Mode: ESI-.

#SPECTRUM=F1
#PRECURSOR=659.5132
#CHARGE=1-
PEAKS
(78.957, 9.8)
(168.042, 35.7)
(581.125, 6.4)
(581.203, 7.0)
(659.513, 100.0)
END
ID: C36H72N2O6P-; most likely C36H73N2O6P as [M-H]-. No structure assigned. Confidence 0.78. It comes off at 6.9 min. Collision energy 25.
Ranked candidates for C36H73N2O6P [M-H]-: CCCC(C)(C)CC(C)(C)CCC=CC(O)C(C)(COP(=O)(O)OCCN(C)C)NC(=O)CCCC(C)(C)CC(C)(C)CCC, p=11%; something else, p=89%
Peaks: 168.042 C4H11NO4P-; 659.513 precursor

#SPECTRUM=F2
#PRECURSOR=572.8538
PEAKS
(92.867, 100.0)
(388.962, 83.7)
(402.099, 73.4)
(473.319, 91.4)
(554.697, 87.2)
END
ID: Reads as inorganic or metal-containing ion. Confidence 0.65. It comes off at 6.3 min. Collision energy 25.

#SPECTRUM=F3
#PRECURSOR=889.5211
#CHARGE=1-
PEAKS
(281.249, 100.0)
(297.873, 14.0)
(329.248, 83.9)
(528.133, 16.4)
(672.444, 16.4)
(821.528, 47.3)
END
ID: Ion formula probably C47H79NaO12P-. It comes off at 6.9 min. Collision energy 25.
Peaks: 281.249 C18H33O2-; 329.248 C22H33O2-

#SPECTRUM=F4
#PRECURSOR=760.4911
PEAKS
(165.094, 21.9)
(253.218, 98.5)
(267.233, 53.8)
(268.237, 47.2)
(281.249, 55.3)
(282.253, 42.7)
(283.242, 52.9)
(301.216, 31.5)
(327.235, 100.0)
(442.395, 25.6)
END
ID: The ion is C43H71NO8P-. It comes off at 7.3 min. Collision energy 25.

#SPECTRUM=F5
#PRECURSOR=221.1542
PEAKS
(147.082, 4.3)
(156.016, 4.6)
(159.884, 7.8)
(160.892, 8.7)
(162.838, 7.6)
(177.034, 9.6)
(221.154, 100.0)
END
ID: Reads as inorganic or metal-containing ion. A better scan would help confirm this. Confidence 0.78. It comes off at 5.6 min. Collision energy 25.

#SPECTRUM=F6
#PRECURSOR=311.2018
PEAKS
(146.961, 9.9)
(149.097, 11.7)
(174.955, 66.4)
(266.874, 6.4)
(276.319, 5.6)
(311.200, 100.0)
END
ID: Ion formula probably C21H27O2-. It comes off at 7.2 min. Collision energy 25.

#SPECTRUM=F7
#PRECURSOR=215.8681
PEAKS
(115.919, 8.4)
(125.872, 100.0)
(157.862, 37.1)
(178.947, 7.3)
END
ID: Reads as inorganic or metal-containing ion. Confidence 0.65. It comes off at 6.1 min. Collision energy 25.

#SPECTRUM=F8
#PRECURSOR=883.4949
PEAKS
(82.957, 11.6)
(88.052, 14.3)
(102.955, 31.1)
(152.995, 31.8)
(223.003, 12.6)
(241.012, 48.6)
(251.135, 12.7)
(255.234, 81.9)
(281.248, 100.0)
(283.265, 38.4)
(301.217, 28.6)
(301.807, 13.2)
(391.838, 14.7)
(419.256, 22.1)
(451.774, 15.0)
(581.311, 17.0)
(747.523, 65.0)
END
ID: Ion formula probably C44H75F3O12P-. The spectrum may be mixed. It comes off at 7.7 min. Collision energy 25.
Peaks: 281.248 C18H33O2-; 283.265 C18H35O2-

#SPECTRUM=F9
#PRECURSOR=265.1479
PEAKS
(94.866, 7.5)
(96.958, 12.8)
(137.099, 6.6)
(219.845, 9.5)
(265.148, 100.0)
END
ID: Ion formula probably C12H25O4S-. It comes off at 6.5 min. Collision energy 25.

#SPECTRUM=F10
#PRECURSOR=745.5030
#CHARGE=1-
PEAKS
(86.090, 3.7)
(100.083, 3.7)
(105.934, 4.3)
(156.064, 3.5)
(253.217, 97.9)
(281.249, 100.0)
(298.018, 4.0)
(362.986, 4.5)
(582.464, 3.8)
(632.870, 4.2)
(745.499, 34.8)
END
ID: Ion formula probably C40H74O10P-. It comes off at 6.7 min. Collision energy 25.
Peaks: 253.217 C16H29O2-; 281.249 C18H33O2-; 745.499 precursor

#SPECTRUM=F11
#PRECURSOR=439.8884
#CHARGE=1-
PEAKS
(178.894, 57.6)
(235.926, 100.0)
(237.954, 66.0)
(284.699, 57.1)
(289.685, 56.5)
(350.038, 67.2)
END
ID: Reads as inorganic or metal-containing ion. Confidence 0.65. It comes off at 6.0 min. Collision energy 25.

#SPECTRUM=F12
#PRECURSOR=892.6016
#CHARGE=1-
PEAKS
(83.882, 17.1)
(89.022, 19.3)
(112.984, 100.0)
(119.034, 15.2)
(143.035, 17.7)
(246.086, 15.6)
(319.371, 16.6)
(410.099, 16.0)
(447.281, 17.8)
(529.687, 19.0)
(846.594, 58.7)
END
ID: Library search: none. No confident formula. Precursor loses CH2O2 to 846.594. It comes off at 7.5 min. Collision energy 25.

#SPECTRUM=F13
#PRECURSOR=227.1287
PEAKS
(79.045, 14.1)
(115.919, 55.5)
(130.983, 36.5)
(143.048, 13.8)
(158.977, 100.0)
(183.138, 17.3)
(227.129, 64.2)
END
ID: Reads as inorganic or metal-containing ion. Confidence 0.80. It comes off at 6.5 min. Collision energy 25.

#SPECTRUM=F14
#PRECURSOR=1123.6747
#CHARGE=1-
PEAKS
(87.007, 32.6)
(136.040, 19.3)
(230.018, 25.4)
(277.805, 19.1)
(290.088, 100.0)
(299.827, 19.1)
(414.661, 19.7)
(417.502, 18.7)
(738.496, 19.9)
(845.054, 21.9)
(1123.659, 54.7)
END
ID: C55H99N2O21-; most likely C55H100N2O21 as [M-H]-. No structure assigned. It comes off at 5.5 min. Collision energy 25.

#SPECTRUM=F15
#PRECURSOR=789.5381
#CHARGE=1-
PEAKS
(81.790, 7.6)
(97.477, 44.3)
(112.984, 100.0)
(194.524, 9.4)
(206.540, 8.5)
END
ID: Ion formula probably C39H79N2NaO10P-. Another ion of the same compound would help confirm this. It comes off at 7.3 min. Collision energy 25.

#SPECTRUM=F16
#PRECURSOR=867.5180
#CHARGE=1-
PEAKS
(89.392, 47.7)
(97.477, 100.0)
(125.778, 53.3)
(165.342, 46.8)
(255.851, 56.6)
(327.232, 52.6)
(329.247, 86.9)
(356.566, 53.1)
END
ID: Ion formula probably C50H76O10P-. Much of the strong signal is not assigned to this ion. It comes off at 6.2 min. Collision energy 25.

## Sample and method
Species: Homo sapiens
MS platform: Thermo Q Exactive Orbitrap
Preparation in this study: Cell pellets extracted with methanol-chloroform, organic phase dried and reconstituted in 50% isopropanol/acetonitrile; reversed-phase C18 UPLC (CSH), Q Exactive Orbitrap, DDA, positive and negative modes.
Strain: RCC4
Medium: DMEM with 10% fetal bovine serum
Material: renal cancer cells
Extract: methanol-chloroform lipid extraction
Genotype: STBD1 knockdown (shSTBD1)
Method: negative ion mode
Data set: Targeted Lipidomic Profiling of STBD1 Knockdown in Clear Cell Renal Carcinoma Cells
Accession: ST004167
